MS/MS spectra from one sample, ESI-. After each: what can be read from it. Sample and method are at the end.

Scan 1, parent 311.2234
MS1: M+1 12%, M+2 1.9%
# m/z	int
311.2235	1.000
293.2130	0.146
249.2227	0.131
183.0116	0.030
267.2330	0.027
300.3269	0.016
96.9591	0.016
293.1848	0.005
Likely the lipid FA 18:2;O2 (C18H32O4, [M-H]-). Estimated probability 0.78. RT 3.3 min.
Assigned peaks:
- 311.2235: C18H31O4- precursor
- 293.2130: C18H29O3- (loss of H2O)
- 267.2330: C17H31O2- (loss of CO2)
- 249.2227: C17H29O- (loss of CH2O3)

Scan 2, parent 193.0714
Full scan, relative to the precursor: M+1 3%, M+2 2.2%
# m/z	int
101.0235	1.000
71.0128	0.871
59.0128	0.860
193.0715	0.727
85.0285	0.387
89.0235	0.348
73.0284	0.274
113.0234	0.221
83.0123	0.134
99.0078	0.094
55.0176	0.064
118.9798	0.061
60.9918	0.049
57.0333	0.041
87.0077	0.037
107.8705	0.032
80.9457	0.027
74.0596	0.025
Ion formula probably C7H13O6-. This spectrum alone may not be enough to confirm it. RT 7.5 min.

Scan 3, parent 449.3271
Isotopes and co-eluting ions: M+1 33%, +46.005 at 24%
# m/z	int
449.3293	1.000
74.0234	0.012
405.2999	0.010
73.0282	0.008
Ion formula probably C27H45O5-. This scan alone may not settle the call. RT 3.5 min.

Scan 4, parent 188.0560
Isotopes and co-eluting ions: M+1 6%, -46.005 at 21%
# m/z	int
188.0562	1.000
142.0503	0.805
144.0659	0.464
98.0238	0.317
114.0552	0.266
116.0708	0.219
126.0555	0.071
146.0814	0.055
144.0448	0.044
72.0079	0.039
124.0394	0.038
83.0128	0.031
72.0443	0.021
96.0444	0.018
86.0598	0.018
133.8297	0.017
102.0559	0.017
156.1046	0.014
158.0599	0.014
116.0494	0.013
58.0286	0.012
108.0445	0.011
The ion is C7H10NO5-. This scan alone may not settle the call. RT 6.3 min.

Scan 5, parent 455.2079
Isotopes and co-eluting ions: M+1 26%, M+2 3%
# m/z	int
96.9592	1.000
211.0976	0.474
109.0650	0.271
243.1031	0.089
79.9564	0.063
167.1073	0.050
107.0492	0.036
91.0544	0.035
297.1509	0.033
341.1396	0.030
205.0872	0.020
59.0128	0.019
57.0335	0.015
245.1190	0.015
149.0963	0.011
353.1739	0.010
Ion C26H31O7-, likely [M-H]- of C26H32O7; structure open. RT 3.0 min.

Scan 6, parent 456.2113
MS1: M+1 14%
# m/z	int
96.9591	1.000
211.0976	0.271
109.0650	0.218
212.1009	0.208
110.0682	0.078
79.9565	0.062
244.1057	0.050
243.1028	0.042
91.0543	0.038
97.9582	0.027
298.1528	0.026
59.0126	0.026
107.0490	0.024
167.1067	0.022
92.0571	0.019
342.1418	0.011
The ion is C26H31O7-. The selected precursor is its M+1 isotope peak. RT 3.1 min.

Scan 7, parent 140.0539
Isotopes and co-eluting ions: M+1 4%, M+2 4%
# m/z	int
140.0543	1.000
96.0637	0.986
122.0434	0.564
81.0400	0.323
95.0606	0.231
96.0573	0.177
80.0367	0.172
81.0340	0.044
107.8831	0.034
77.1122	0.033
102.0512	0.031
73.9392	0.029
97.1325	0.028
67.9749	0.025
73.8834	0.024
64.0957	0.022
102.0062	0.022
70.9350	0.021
Neutral losses: H2O to 122.0434, CO2 to 96.0637. RT 7.8 min.

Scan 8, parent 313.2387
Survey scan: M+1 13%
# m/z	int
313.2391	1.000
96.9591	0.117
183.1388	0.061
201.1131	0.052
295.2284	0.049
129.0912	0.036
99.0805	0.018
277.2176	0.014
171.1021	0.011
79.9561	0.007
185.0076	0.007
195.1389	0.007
The ion is C18H33O4-. Likely class: Fatty Acyls. Estimated probability 1.00. RT 3.0 min.
Assigned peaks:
- 313.2391: C18H33O4- precursor
- 295.2284: C18H31O3- (loss of H2O)
- 277.2176: C18H29O2- (loss of 2 H2O)
- 201.1131: C10H17O4-
- 195.1389: C12H19O2-
- 183.1388: C11H19O2-
- 171.1021: C9H15O3-

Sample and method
Source: Homo sapiens
Mass spectrometer: Thermo Q Exactive HF hybrid Orbitrap
This injection: clinical group: peanut allergic; material: feces; allergic infant: Allergic 8 yrs; chromatography: HILIC; SeQuant ZIC-pHILIC (150 x 2.1 mm,5um)
Study: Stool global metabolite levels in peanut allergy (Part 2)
